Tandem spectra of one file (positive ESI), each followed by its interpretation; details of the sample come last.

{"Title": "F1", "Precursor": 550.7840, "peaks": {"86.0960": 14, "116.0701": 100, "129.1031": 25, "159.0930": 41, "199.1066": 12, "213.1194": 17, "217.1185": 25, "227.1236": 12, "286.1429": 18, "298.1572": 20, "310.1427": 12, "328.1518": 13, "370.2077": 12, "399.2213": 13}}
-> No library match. No formula scored well. By mass alone: 116.0701 C5H10NO2+, 86.0960 C5H12N+. Retention time: 3.0 min.

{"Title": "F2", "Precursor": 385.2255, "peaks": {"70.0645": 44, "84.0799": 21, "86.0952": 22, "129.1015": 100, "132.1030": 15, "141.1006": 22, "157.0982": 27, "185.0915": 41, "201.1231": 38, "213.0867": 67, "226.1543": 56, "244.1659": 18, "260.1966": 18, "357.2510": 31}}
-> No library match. No formula scored well. By mass alone: 86.0952 C5H12N+, 84.0799 C5H10N+, 70.0645 C4H8N+. Retention time: 3.0 min.

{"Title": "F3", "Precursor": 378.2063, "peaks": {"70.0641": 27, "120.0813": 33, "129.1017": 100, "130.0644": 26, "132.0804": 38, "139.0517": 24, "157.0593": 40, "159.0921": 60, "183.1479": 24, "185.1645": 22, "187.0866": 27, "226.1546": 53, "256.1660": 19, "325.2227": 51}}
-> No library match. No formula scored well. By mass alone: 132.0804 C9H10N+, 130.0644 C9H8N+, 120.0813 C8H10N+, 70.0641 C4H8N+. Retention time: 3.0 min.

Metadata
Organism: Pseudomonas aeruginosa
Acquired on: impact
Study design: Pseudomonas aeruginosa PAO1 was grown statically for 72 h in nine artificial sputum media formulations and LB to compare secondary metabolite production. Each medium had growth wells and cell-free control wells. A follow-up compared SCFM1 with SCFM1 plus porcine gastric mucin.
Run details: strain: PAO1; setting: static 24-well plate, 37 C; time: 72 h; porcine gastric mucin % w/v: 1; medium: ASMDM artificial sputum medium
Dataset: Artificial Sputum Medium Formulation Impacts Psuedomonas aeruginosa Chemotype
Tags: artificial sputum medium, ASM, Biofilm
